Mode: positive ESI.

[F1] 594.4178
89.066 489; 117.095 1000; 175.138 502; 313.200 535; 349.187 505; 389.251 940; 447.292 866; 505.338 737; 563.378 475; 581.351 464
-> Neutral losses: CH5N to 563.378. Formula: undetermined. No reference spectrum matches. RT = 536 s

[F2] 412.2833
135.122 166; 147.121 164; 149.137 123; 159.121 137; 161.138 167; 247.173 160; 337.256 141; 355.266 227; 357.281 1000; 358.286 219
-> Tentative formulas, best first: C26H38NO3+, score 0.09. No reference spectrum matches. RT = 375 s

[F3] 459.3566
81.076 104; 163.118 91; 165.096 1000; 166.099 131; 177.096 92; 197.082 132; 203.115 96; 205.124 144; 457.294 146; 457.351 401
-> Formula: undetermined. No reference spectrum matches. RT = 493 s

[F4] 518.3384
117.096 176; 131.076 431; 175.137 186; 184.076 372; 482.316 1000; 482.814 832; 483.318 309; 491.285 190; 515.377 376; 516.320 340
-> Neutral losses: 2 H2O to 482.316. Formula: undetermined. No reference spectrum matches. RT = 430 s

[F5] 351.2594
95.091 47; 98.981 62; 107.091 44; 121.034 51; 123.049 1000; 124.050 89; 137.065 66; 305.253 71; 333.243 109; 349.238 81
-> Tentative formulas, best first: C18H39O4S+, score 0.22. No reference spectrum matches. RT = 402 s

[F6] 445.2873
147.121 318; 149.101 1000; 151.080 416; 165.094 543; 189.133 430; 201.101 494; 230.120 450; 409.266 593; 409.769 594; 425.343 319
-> Neutral losses: 2 H2O to 409.266. Formula: undetermined. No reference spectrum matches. RT = 417 s

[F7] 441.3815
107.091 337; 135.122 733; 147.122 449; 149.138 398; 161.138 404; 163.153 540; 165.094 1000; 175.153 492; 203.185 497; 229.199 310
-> Formula: undetermined. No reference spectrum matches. RT = 458 s

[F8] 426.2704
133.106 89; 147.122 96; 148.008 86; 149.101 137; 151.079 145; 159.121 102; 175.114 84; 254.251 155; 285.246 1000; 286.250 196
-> Tentative formulas, best first: C23H40NO4S+, score 0.43. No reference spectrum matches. RT = 366 s

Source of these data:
Organism or sample type: Mus musculus
Acquired on: impact
Preparation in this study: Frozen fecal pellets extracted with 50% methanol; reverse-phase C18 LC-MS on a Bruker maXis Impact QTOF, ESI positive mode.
Extract: 50% methanol
Method: LC-MS C18 positive ESI, maXis Impact
Material: feces
Latitude and longitude as deposited: 32.84 N, 117.26 W
Treatment: uninfected control
Time: day 49 post-infection
Infection phase: post
Health: healthy
